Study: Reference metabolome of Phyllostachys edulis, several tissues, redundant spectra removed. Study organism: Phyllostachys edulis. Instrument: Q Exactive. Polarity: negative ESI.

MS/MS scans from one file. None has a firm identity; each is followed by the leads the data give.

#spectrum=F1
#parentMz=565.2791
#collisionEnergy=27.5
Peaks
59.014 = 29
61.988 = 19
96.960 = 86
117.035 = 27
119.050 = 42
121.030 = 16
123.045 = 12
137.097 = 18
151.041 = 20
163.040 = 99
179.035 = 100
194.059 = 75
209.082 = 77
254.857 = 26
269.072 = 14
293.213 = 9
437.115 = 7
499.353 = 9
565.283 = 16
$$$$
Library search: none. Formula: undetermined. By mass alone: 137.097 C9H13O-, 123.045 C7H7O2-, 59.014 C2H3O2-.

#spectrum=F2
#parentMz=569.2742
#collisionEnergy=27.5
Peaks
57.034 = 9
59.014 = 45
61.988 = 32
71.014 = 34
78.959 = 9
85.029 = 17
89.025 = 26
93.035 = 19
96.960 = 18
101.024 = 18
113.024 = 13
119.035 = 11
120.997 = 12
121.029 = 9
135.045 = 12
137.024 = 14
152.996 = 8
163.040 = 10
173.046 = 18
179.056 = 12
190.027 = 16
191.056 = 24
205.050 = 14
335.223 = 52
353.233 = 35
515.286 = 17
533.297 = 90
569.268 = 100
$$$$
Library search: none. Formula: undetermined. Mass differences fit HCl to 533.297. By mass alone: 173.046 C7H9O5-, 121.029 C7H5O2-, 119.035 C4H7O4-, 113.024 C5H5O3-, 101.024 C4H5O3-, 93.035 C6H5O-, 89.025 C3H5O3-, 85.029 C4H5O2-, 71.014 C3H3O2-, 59.014 C2H3O2-, 57.034 C3H5O-. Commonly read as 93.035 (phenolate), 89.025 (lactate), though other structures fit.

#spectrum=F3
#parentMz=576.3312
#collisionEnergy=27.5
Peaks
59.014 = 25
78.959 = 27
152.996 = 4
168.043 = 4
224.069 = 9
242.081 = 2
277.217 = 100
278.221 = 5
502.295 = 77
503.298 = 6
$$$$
Ion C28H51NO9P-, likely [M+CH3COO]- of C26H48NO7P; structure open. Likely class: Glycerophospholipids. Estimated probability 0.85.
Fragment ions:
502.295 C25H45NO7P- (C3H6O2 lost)
277.217 C18H29O2-
224.069 C7H15NO5P-
152.996 C3H6O5P-
78.959 O3P-
59.014 C2H3O2-

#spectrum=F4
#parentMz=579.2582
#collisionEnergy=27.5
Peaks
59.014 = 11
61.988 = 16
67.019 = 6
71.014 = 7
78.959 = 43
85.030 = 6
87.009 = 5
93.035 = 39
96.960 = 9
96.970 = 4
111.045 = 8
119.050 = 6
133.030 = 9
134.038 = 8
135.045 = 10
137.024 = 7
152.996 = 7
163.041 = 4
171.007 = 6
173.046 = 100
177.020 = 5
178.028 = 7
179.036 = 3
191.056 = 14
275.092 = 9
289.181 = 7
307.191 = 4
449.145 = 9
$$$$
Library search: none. Formula: undetermined. By mass alone: 173.046 C7H9O5-, 111.045 C6H7O2-, 93.035 C6H5O-, 85.030 C4H5O2-, 71.014 C3H3O2-, 67.019 C4H3O-, 59.014 C2H3O2-. Commonly read as 93.035 (phenolate), though other structures fit.

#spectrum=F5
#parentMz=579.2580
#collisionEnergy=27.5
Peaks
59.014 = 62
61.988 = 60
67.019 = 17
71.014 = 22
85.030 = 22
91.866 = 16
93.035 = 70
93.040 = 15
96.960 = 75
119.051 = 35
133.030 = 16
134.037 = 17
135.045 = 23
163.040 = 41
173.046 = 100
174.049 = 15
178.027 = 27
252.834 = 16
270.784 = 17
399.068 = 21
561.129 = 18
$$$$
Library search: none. Formula: undetermined. By mass alone: 173.046 C7H9O5-, 93.035 C6H5O-, 85.030 C4H5O2-, 71.014 C3H3O2-, 67.019 C4H3O-, 59.014 C2H3O2-. Commonly read as 93.035 (phenolate), though other structures fit.

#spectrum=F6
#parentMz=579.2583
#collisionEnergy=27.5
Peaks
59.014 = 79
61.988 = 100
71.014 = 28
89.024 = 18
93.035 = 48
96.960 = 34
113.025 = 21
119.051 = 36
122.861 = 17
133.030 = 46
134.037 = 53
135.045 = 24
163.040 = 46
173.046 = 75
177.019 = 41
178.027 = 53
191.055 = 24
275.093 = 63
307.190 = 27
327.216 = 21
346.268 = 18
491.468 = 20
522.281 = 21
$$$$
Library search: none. Formula: undetermined. By mass alone: 113.025 C5H5O3-, 93.035 C6H5O-, 89.024 C3H5O3-, 71.014 C3H3O2-, 59.014 C2H3O2-. Commonly read as 113.025 (hexuronic acid or hexose fragment), 93.035 (phenolate), 89.024 (lactate), though other structures fit.

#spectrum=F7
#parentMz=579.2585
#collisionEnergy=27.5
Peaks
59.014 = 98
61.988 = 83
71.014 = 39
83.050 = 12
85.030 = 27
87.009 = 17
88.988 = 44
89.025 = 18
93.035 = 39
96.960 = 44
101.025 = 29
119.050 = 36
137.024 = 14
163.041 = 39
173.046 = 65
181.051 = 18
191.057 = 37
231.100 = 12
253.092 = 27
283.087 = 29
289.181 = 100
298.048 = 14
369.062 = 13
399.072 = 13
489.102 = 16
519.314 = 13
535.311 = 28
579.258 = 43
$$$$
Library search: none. Formula: undetermined. By mass alone: 173.046 C7H9O5-, 137.024 C7H5O3-, 101.025 C4H5O3-, 93.035 C6H5O-, 89.025 C3H5O3-, 87.009 C3H3O3-, 85.030 C4H5O2-, 71.014 C3H3O2-, 59.014 C2H3O2-. Commonly read as 93.035 (phenolate), 89.025 (lactate), though other structures fit.

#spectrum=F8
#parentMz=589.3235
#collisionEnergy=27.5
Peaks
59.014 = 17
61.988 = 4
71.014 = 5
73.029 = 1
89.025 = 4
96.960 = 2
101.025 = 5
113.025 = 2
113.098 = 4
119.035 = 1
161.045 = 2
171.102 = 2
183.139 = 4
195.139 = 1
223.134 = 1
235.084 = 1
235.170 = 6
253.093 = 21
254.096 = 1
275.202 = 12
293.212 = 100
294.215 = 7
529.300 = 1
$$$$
Tentatively the lipid MGMG 19:3;O (C28H48O10, [M+HCOO]-). Estimated probability 0.54.
Fragment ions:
293.212 C18H29O3-
275.202 C18H27O2-
253.093 C9H17O8-
235.170 C15H23O2-
101.025 C4H5O3-
89.025 C3H5O3-
71.014 C3H3O2-
59.014 C2H3O2-

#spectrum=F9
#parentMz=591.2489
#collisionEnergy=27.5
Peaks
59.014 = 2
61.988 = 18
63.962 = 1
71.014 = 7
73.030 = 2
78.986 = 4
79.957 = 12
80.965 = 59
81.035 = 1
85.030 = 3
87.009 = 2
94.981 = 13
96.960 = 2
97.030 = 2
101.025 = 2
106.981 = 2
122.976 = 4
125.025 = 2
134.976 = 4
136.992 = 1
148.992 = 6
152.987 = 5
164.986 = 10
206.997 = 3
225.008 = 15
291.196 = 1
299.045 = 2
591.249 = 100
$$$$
Best ion formula, uncertain: C27H43O12S-. Estimated probability 0.77.
Fragment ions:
591.249 C27H43O12S- precursor
299.045 C9H15O9S-
225.008 C6H9O7S-
206.997 C6H7O6S-
164.986 C4H5O5S-
152.987 C3H5O5S-
148.992 C4H5O4S-
134.976 C3H3O4S-
122.976 C2H3O4S-
106.981 C2H3O3S-
94.981 CH3O3S-
87.009 C3H3O3-
85.030 C4H5O2-
80.965 HO3S-
78.986 CH3O2S-
71.014 C3H3O2-

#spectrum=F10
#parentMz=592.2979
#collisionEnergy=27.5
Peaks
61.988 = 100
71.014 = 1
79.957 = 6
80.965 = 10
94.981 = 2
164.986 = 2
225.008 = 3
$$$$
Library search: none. Tentative formulas, best first: C28H50NO8S2- (100% of fragment height).

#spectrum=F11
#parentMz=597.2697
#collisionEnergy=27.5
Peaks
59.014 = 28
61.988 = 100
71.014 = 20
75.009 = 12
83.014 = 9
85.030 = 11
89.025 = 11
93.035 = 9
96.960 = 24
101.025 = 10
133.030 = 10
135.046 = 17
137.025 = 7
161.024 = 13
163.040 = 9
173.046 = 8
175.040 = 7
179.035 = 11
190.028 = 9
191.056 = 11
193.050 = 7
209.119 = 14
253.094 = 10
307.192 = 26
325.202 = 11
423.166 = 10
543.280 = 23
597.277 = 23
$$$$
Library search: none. Formula: undetermined. By mass alone: 101.025 C4H5O3-, 93.035 C6H5O-, 89.025 C3H5O3-, 85.030 C4H5O2-, 83.014 C4H3O2-, 75.009 C2H3O3-, 71.014 C3H3O2-, 59.014 C2H3O2-.

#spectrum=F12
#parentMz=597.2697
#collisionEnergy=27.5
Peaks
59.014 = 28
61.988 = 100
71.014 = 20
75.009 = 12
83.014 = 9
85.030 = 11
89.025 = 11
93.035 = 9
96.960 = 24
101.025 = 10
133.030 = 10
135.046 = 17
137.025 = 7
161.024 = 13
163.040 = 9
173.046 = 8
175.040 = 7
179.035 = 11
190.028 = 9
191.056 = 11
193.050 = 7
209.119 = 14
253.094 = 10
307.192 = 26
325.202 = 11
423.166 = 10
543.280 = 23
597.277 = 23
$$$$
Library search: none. Formula: undetermined. By mass alone: 101.025 C4H5O3-, 93.035 C6H5O-, 89.025 C3H5O3-, 85.030 C4H5O2-, 83.014 C4H3O2-, 75.009 C2H3O3-, 71.014 C3H3O2-, 59.014 C2H3O2-.

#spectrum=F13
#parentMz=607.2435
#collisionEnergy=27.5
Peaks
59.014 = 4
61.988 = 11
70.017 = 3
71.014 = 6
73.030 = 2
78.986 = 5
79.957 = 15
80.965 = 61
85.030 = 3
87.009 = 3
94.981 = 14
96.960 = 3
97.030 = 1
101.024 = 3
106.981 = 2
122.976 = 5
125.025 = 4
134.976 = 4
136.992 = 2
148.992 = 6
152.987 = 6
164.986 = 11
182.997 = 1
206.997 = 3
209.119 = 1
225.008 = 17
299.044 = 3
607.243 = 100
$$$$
Best ion formula, uncertain: C27H43O13S-. Estimated probability 0.63.
Fragment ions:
607.243 C27H43O13S- precursor
299.044 C9H15O9S-
225.008 C6H9O7S-
206.997 C6H7O6S-
164.986 C4H5O5S-
152.987 C3H5O5S-
148.992 C4H5O4S-
134.976 C3H3O4S-
125.025 C6H5O3-
122.976 C2H3O4S-
101.024 C4H5O3-
96.960 HO4S-
94.981 CH3O3S-
87.009 C3H3O3-
85.030 C4H5O2-
80.965 HO3S-
78.986 CH3O2S-
71.014 C3H3O2-
59.014 C2H3O2-

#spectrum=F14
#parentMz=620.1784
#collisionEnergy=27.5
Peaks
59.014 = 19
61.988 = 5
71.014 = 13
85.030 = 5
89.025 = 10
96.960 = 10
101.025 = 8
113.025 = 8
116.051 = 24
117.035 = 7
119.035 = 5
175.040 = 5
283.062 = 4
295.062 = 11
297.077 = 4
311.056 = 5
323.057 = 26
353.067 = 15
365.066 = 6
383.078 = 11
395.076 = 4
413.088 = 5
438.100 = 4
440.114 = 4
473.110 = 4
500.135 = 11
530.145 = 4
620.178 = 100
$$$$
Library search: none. Tentative formulas, best first: C32H30NO12- (91% of fragment height). Under C32H30NO12-: fragments: 500.135 C28H22NO8-, 473.110 C23H21O11-, 440.114 C26H18NO6-, 438.100 C26H16NO6-, 413.088 C21H17O9-, 383.078 C20H15O8-, 353.067 C19H13O7-, 323.057 C18H11O6-, 311.056 C17H11O6-, 297.077 C17H13O5-, 295.062 C17H11O5-, 283.062 C16H11O5-, 175.040 C10H7O3-, 119.035 C4H7O4-, 117.035 C8H5O-, 116.051 C8H6N-, 113.025 C5H5O3-, 101.025 C4H5O3-, 89.025 C3H5O3-, 85.030 C4H5O2-, 71.014 C3H3O2-, 59.014 C2H3O2-. Mass differences fit C6H12O6 to 440.114.

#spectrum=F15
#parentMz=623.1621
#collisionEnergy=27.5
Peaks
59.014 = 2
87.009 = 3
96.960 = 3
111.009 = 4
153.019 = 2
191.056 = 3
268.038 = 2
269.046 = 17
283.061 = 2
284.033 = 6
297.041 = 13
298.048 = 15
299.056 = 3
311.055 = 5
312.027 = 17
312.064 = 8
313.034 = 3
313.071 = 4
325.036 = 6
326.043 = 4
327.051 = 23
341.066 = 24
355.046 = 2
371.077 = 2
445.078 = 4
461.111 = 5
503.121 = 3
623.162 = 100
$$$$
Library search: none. Formula: undetermined. Mass differences fit C6H10O5 to 461.111, C12H20O10 to 299.056. By mass alone: 111.009 C5H3O3-, 87.009 C3H3O3-, 59.014 C2H3O2-.

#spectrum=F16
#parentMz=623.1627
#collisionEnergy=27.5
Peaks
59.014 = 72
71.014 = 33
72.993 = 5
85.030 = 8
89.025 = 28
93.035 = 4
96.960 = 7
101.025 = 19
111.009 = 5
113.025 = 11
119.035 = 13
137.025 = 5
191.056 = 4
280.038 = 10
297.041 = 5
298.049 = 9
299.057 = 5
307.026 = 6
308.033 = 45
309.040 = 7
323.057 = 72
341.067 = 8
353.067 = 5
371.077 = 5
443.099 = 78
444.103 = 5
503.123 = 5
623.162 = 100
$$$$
[M-H]- of C28H32O16; a weak lead is COc1cc(-c2cc(=O)c3c(O)cc(O)c(C4OC(CO)C(O)C(O)C4OC4OC(CO)C(O)C(O)C4O)c3o2)ccc1O or something close to it. Estimated probability 0.52.
Fragment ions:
623.162 C28H31O16- precursor
443.099 C22H19O10- (C6H12O6 lost)
371.077 C19H15O8-
353.067 C19H13O7-
341.067 C18H13O7-
323.057 C18H11O6-
299.057 C16H11O6-
298.049 C16H10O6-•
297.041 C16H9O6-
191.056 C7H11O6-
137.025 C7H5O3-
119.035 C4H7O4-
113.025 C5H5O3-
111.009 C5H3O3-
101.025 C4H5O3-
93.035 C6H5O-
89.025 C3H5O3-
85.030 C4H5O2-
72.993 C2HO3-
71.014 C3H3O2-
59.014 C2H3O2-

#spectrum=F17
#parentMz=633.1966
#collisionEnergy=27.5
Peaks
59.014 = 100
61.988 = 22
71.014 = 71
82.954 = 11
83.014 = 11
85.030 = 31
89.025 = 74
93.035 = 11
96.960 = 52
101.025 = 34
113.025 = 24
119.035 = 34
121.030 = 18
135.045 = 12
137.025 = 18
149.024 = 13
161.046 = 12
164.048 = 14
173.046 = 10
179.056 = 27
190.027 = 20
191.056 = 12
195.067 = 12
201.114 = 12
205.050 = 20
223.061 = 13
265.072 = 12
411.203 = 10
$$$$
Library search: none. Formula: undetermined. By mass alone: 149.024 C8H5O3-, 119.035 C4H7O4-, 113.025 C5H5O3-, 101.025 C4H5O3-, 93.035 C6H5O-, 89.025 C3H5O3-, 85.030 C4H5O2-, 83.014 C4H3O2-, 71.014 C3H3O2-, 59.014 C2H3O2-. Commonly read as 113.025 (hexuronic acid or hexose fragment), 89.025 (lactate), though other structures fit.

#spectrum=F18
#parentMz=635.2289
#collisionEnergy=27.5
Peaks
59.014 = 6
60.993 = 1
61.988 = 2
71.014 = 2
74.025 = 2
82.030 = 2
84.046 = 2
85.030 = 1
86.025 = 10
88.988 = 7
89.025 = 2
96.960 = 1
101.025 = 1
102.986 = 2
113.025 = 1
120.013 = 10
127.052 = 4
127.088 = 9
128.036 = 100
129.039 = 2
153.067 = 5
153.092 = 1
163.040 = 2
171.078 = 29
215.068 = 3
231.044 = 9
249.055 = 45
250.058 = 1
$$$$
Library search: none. Formula: undetermined. By mass alone: 171.078 C7H11N2O3-, 153.067 C7H9N2O2-, 128.036 C5H6NO3-, 127.088 C6H11N2O-, 86.025 C3H4NO2-, 59.014 C2H3O2-.

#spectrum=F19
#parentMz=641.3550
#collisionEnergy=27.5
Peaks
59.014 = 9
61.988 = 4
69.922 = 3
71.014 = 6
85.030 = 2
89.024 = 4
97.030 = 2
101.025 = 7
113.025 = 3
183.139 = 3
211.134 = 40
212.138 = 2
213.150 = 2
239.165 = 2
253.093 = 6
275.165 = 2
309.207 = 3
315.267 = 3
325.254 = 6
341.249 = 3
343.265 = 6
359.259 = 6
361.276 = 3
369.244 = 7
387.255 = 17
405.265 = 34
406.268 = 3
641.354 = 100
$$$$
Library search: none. Formula: undetermined. By mass alone: 113.025 C5H5O3-, 101.025 C4H5O3-, 97.030 C5H5O2-, 89.024 C3H5O3-, 85.030 C4H5O2-, 71.014 C3H3O2-, 59.014 C2H3O2-.
